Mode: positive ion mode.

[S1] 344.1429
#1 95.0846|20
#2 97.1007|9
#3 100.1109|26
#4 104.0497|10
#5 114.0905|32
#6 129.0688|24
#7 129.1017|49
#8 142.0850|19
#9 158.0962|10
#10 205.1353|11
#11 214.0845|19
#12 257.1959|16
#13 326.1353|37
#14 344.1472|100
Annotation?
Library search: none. Tentative formulas, best first: C14H22N3O7+ 0.49. Precursor loses H2O to 326.1353. Fragments with one fitting formula: 100.1109 C6H14N+, 97.1007 C7H13+. tR 425 s.

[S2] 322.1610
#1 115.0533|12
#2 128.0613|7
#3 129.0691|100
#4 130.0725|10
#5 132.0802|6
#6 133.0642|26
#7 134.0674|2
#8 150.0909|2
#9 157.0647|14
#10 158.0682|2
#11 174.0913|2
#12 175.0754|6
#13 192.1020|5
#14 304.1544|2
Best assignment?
Best ion formula, uncertain: C15H25NNaO5+. This ion alone may not settle the call. (p = 0.50). tR 428 s.
Annotated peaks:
115.0533: C9H7+
129.0691: C10H9+
132.0802: C9H10N+
133.0642: C9H9O+
157.0647: C11H9O+
175.0754: C11H11O2+
192.1020: C11H14NO2+

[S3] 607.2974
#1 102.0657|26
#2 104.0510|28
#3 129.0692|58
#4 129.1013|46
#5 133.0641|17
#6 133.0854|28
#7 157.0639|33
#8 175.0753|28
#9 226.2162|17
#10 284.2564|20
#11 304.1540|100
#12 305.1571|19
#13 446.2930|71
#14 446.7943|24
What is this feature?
Possibly a dimer of the ion at 304.1540. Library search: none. Formula: undetermined. tR 434 s.

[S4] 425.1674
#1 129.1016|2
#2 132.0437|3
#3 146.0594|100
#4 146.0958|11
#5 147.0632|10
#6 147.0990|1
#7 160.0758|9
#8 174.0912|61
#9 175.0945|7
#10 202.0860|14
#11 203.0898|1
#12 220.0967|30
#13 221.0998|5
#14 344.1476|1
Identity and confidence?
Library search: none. Tentative formulas, best first: C23H25N2O6+ 0.17. tR 436 s.

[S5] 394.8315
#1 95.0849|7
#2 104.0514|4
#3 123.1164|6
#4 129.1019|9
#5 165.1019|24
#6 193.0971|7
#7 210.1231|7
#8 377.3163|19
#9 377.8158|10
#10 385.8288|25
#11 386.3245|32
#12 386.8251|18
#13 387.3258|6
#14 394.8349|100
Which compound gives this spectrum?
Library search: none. Formula: undetermined. tR 437 s.

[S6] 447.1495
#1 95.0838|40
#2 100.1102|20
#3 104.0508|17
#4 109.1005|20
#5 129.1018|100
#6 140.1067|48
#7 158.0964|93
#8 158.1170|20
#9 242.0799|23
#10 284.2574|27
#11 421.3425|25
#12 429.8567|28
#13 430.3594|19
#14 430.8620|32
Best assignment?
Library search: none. Formula: undetermined. Fragments with one fitting formula: 100.1102 C6H14N+. tR 438 s.

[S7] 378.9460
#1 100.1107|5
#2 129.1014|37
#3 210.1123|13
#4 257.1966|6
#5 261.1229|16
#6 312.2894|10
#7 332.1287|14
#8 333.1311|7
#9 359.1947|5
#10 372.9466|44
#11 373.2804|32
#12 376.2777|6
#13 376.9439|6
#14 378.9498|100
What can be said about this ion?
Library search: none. Formula: undetermined. Fragments with one fitting formula: 100.1107 C6H14N+. tR 440 s.

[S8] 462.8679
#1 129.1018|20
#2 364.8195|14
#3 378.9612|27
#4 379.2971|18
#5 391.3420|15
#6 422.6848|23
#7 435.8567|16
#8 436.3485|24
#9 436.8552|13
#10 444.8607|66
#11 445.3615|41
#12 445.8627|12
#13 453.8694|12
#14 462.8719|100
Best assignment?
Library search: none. Formula: undetermined. Precursor loses H2O to 444.8607, HCN to 435.8567. tR 442 s.

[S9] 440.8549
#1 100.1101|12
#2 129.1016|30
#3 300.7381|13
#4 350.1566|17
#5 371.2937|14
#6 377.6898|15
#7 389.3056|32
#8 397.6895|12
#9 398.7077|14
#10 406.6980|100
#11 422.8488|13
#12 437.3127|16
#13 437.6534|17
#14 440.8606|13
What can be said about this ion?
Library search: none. Formula: undetermined. Fragments with one fitting formula: 100.1101 C6H14N+. tR 449 s.

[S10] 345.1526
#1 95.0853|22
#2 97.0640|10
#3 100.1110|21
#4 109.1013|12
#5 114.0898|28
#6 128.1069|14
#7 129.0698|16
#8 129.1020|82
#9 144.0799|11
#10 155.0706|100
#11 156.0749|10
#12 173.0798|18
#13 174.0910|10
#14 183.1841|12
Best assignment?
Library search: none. Tentative formulas, best first: C17H21N4O4+ 0.21. Fragments with one fitting formula: 109.1013 C8H13+, 100.1110 C6H14N+. tR 453 s.

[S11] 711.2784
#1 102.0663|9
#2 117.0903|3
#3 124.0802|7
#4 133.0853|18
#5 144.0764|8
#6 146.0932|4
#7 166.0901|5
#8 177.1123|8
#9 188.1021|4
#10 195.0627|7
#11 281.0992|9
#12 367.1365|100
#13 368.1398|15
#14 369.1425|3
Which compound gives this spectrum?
Best ion formula, uncertain: C32H48NaO16+. (p = 0.80). tR 454 s.
Annotated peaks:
133.0853: C6H13O3+
177.1123: C8H17O4+

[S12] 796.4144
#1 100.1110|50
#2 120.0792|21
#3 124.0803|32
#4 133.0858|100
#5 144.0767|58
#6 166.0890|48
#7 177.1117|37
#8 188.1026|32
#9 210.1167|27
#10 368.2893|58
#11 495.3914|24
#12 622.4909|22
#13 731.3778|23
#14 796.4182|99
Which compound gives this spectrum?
C38H59N7NaO10+; most likely C38H59N7O10 as [M+Na]+. No structure assigned. This ion alone may not settle the call. (p = 0.72). tR 454 s.
Annotated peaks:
100.1110: C6H14N+
210.1167: C5H16N5O4+
796.4182: C38H59N7NaO10+ (precursor)

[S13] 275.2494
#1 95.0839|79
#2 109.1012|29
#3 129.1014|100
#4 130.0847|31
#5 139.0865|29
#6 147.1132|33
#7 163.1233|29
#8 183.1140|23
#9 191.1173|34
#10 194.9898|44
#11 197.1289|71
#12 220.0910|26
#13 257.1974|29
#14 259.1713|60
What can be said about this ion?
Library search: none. Formula: undetermined. Fragments with one fitting formula: 109.1012 C8H13+. tR 459 s.

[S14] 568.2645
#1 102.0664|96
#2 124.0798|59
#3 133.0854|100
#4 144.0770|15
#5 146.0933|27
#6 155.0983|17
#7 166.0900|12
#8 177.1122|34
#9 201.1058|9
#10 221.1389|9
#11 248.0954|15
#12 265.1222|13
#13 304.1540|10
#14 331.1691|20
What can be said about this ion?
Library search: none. Formula: undetermined. tR 460 s.

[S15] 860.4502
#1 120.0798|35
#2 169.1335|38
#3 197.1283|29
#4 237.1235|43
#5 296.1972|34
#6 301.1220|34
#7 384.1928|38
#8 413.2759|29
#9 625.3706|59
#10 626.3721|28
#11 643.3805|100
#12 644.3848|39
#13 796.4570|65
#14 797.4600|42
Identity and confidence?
C42H66N7O10S+; most likely C42H65N7O10S as [M+H]+. No structure assigned. (p = 0.84). tR 467 s.
Annotated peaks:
120.0798: C8H10N+
169.1335: C9H17N2O+
197.1283: C10H17N2O2+

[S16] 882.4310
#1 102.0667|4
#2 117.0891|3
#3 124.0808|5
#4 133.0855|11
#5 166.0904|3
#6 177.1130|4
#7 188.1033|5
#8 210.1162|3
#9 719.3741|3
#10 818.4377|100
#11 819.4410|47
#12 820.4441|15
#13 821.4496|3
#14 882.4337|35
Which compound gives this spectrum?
C42H65N7NaO10S+; most likely C42H65N7O10S as [M+Na]+. No structure assigned. This ion alone may not settle the call. (p = 0.73). tR 469 s.

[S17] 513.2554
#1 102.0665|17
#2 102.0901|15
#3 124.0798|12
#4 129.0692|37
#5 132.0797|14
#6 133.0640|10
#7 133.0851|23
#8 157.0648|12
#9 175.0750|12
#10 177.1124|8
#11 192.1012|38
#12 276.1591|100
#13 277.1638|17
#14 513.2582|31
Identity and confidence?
C28H37N2O7+; most likely C28H36N2O7 as [M+H]+. No structure assigned. (p = 0.79). tR 474 s.
Annotated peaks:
102.0901: C5H12NO+
129.0692: C10H9+
132.0797: C9H10N+
133.0640: C9H9O+
157.0648: C11H9O+
175.0750: C11H11O2+
192.1012: C11H14NO2+
276.1591: C16H22NO3+
513.2582: C28H37N2O7+ (precursor)

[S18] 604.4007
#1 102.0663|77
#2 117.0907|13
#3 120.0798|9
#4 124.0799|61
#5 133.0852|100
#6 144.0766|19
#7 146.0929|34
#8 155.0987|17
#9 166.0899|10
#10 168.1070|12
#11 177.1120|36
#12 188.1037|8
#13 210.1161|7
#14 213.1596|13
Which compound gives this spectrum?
C32H54N5O6+; most likely C32H53N5O6 as [M+H]+. No structure assigned. A better scan would help confirm this. (p = 0.87). tR 480 s.
Annotated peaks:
102.0663: C3H8N3O+
117.0907: C6H13O2+
120.0798: C8H10N+
144.0766: C5H10N3O2+
210.1161: C5H16N5O4+
213.1596: C11H21N2O2+

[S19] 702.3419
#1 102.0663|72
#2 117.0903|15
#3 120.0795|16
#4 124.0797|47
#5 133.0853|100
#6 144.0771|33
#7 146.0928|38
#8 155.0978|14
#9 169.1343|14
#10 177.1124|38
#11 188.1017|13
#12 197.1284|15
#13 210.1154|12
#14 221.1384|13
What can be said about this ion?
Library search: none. Tentative formulas, best first: C41H47F3N3O4+ 0.83. The first would be C41H46F3N3O4 as [M+H]+. If C41H47F3N3O4+: fragment formulas: 188.1017 C7H14N3O3+, 169.1343 C9H17N2O+, 117.0903 C6H13O2+, 102.0663 C3H8N3O+. tR 482 s.

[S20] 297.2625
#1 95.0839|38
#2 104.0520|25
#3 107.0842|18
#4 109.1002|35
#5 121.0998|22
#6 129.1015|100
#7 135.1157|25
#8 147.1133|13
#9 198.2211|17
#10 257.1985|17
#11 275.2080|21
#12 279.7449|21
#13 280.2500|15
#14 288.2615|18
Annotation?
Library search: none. Tentative formulas, best first: C16H33N4O+ 0.12. tR 486 s.

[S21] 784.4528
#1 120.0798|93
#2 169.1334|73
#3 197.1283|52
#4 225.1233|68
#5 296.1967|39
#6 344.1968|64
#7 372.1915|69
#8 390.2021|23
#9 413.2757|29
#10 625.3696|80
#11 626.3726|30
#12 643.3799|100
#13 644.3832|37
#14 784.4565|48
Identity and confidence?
[M+H]+ of C40H61N7O9; probably Xentrivalpeptide B, CC(=O)NC(C(=O)NC1C(=O)NC(Cc2ccccc2)C(=O)N2CCCC2C(=O)NC(C(C)C)C(=O)NC(C(C)C)C(=O)NC(C(C)C)C(=O)OC1C)C(C)C or a near isomer. Likely class: Peptidomimetics. (p = 0.72). tR 494 s.
Structure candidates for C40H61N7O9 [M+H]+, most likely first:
Xentrivalpeptide B, CC(=O)NC(C(=O)NC1C(=O)NC(Cc2ccccc2)C(=O)N2CCCC2C(=O)NC(C(C)C)C(=O)NC(C(C)C)C(=O)NC(C(C)C)C(=O)OC1C)C(C)C 72%
none of these 28%
Annotated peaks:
120.0798: C8H10N+
169.1334: C9H17N2O+
197.1283: C10H17N2O2+
225.1233: C11H17N2O3+
784.4565: C40H62N7O9+ (precursor)

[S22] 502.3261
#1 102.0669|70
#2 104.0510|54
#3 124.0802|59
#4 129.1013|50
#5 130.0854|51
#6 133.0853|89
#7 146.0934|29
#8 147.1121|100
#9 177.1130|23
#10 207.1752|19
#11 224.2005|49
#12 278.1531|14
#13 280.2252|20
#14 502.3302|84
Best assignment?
C25H48N3O5S+; most likely C25H47N3O5S as [M+H]+. No structure assigned. Likely class: Carboxylic acids and derivatives. (p = 0.79). tR 496 s.
Structure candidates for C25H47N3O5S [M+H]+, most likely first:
CCCCC=CCCCCCC(O)CC(=O)NC(CCSC)C(=O)NC(CCCCN)C(=O)O (in silico) 10%
none of these 90%
Annotated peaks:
104.0510: C4H10NS+
129.1013: C6H13N2O+
130.0854: C6H12NO2+
147.1121: C6H15N2O2+
207.1752: C14H23O+
224.2005: C14H26NO+
278.1531: C11H24N3O3S+
280.2252: C17H30NO2+
502.3302: C25H48N3O5S+ (precursor)

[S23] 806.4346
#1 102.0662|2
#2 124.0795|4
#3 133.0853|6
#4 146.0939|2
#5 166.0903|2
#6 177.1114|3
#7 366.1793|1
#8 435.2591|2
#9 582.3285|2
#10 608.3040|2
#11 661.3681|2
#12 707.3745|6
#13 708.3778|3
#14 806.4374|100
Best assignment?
[M+Na]+ of C40H61N7O9; a weak lead is Xentrivalpeptide B, CC(=O)NC(C(=O)NC1C(=O)NC(Cc2ccccc2)C(=O)N2CCCC2C(=O)NC(C(C)C)C(=O)NC(C(C)C)C(=O)NC(C(C)C)C(=O)OC1C)C(C)C or something close to it. Likely class: Peptidomimetics. This ion alone may not settle the call. (p = 0.67). tR 501 s.
Annotated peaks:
102.0662: C3H8N3O+
806.4374: C40H61N7NaO9+ (precursor)

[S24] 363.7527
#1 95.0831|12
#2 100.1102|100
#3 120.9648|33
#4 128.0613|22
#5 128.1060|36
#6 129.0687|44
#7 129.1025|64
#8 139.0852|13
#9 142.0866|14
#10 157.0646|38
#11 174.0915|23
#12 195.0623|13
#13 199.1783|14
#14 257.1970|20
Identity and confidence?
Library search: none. Formula: undetermined. Fragments with one fitting formula: 100.1102 C6H14N+. tR 504 s.

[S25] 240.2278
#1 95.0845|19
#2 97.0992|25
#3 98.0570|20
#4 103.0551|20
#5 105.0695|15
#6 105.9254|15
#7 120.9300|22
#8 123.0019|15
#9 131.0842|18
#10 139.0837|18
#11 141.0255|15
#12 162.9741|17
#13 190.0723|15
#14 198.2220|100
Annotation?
Best ion formula, uncertain: C15H30NO+. A better scan would help confirm this. Some main peaks are unassigned, so the spectrum may be mixed. tR 506 s.

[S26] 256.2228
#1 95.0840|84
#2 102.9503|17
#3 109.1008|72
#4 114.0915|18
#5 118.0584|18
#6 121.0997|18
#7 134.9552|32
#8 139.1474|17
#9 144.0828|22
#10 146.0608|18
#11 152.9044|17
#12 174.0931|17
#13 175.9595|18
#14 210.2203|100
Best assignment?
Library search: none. Tentative formulas, best first: C15H30NO2+ 0.16. tR 507 s.

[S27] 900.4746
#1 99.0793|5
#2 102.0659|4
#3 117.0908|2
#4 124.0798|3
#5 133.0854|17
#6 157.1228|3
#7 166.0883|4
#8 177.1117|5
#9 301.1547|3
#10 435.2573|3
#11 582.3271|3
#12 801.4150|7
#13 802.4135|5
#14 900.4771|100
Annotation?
Best ion formula, uncertain: C46H67N7NaO10+. A better scan would help confirm this. (p = 0.69). tR 512 s.
Annotated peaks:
99.0793: C6H11O+
102.0659: C3H8N3O+
117.0908: C6H13O2+
157.1228: C9H17O2+
900.4771: C46H67N7NaO10+ (precursor)

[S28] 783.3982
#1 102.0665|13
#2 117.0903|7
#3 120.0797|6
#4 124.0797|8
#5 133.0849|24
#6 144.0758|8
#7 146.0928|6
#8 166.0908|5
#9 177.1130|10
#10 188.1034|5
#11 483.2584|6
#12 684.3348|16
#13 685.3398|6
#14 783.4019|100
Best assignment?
[M+Na]+ of C41H56N6O8; a weak lead is xentrivalpeptide Q, CC(C)C(NC(=O)Cc1ccccc1)C(=O)NC1C(=O)NC(Cc2ccccc2)C(=O)N2CCCC2C(=O)NC(C(C)C)C(=O)NC(C(C)C)C(=O)OC1C or something close to it. This ion alone may not settle the call. (p = 0.67). tR 513 s.
Annotated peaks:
102.0665: C3H8N3O+
117.0903: C6H13O2+
120.0797: C8H10N+
783.4019: C41H56N6NaO8+ (precursor)

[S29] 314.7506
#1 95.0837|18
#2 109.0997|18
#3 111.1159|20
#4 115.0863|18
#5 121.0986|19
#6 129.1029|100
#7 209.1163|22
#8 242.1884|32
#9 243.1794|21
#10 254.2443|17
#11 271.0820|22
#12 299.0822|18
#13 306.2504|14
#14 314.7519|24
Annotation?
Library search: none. Formula: undetermined. Fragments with one fitting formula: 111.1159 C8H15+. tR 513 s.

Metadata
Sample origin: Photorhabdus or Xenorhabdus
Mass spectrometer: impact
Preparation in this study: Bacterial cultures grown in two media, extracted with methanol, analysed by LC-MS/MS on a Bruker impact qTOF.
Study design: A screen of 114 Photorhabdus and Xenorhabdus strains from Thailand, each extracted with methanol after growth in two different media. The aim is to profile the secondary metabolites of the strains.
Material: bacterial culture extract
Method: Bruker impact qTOF LC-MS/MS
Extract: methanol
Data set: PhotoXeno Thai screen
